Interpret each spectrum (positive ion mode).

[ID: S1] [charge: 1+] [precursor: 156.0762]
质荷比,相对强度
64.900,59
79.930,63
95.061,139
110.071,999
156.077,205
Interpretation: Precursor loses CH2O2 to 110.071. Ion C6H10N3O2+, likely [M+H]+ of C6H9N3O2; structure open. tR 991 s. Energy setting: 35.
Ranked candidates for C6H9N3O2 [M+H]+: histidine, NC(Cc1c[nH]cn1)C(=O)O, p=0.38; 3-Imidazolyl-alanine, NC(Cc1ncc[nH]1)C(=O)O, p=0.06; Cc1ncc(N)n1CC(=O)O (in silico), p=0.04; none of these, p=0.52

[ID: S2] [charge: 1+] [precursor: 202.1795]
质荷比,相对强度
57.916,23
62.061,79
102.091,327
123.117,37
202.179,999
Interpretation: Assigned ions: 102.091 C5H12NO+, 62.061 C2H8NO+. Likely 4-Hydroxy-1-(2-hydroxyethyl)-2,2,6,6-tetramethylpiperidine, CC1(C)CC(O)CC(C)(C)N1CCO (C11H23NO2, [M+H]+). Likely class: Piperidines. tR 974 s. Energy setting: 35.
Ranked candidates for C11H23NO2 [M+H]+: 4-Hydroxy-1-(2-hydroxyethyl)-2,2,6,6-tetramethylpiperidine, CC1(C)CC(O)CC(C)(C)N1CCO, p=0.78; 1-(2-hydroxyethyl)-2,2,5,6-tetramethylpiperidin-4-ol, CC1C(O)CC(C)(C)N(CCO)C1C, p=0.04; 1-(2-hydroxyethyl)-2,2,5,5-tetramethylpiperidin-4-ol, CC1(C)CN(CCO)C(C)(C)CC1O, p=0.04; none of these, p=0.14

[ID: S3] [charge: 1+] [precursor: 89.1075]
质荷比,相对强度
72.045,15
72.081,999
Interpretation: Precursor loses NH3 to 72.081. Likely Putrescine, NCCCCN (C4H12N2, [M+H]+). Likely class: Organonitrogen compounds. tR 984 s. Energy setting: 35.
Ranked candidates for C4H12N2 [M+H]+: Putrescine, NCCCCN, p=0.90; none of these, p=0.10

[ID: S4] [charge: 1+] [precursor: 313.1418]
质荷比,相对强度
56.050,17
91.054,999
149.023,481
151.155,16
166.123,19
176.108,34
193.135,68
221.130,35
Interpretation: Likely Benzyl butyl phthalate, CCCCOC(=O)c1ccccc1C(=O)OCc1ccccc1 or a close isomer (C19H20O4, [M+H]+). Likely class: Benzene and substituted derivatives. tR 987 s. Energy setting: 35.
Ranked candidates for C19H20O4 [M+H]+: Benzyl butyl phthalate, CCCCOC(=O)c1ccccc1C(=O)OCc1ccccc1, p=0.86; none of these, p=0.14

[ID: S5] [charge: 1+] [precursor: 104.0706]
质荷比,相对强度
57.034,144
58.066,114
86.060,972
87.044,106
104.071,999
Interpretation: Precursor loses NH3 to 87.044, H2O to 86.060, CH2O2 to 58.066. Assigned ions: 86.060 C4H8NO+, 57.034 C3H5O+. [M+H]+ of C4H9NO2; best candidate, uncertain: 3-aminoisobutanoic acid, CC(CN)C(=O)O. tR 980 s. Energy setting: 35.
Ranked candidates for C4H9NO2 [M+H]+: 3-aminoisobutanoic acid, CC(CN)C(=O)O, p=0.62; none of these, p=0.38

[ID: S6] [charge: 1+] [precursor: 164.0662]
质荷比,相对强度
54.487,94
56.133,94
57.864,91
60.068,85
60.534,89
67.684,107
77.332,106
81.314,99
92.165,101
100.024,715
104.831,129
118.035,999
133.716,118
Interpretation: Probably not a sample metabolite as such: magnesium adduct ion, MgC6H10N3O+. A better scan would help confirm this. tR 987 s. Energy setting: 35.

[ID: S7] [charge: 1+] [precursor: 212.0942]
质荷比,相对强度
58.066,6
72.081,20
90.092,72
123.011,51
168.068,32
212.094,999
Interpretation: The ion is C7H18NO4S+. Likely class: Organic sulfonic acids and derivatives. tR 977 s. Energy setting: 35.
Ranked candidates for C7H17NO4S [M+H]+: C[N+](C)(CCO)CCCS(=O)(=O)[O-], p=0.30; none of these, p=0.70

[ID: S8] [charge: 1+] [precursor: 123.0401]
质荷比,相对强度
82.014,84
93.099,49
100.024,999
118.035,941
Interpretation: Probably not a sample metabolite as such: magnesium adduct ion, MgC4H7N2O+. tR 991 s. Energy setting: 35.

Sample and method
Species: Mus musculus
Acquired on: Thermo Q Exactive Orbitrap
Run details: treatment: 13C-glucose infusion of dam for 3 hours; time: embryonic day 15; material: fetal brain; health: normal pregnancy (euglycemic); genotype: wild type dam; chromatography: HILIC; SeQuant ZIC-HILIC (150 x 2.1mm,5um)
Data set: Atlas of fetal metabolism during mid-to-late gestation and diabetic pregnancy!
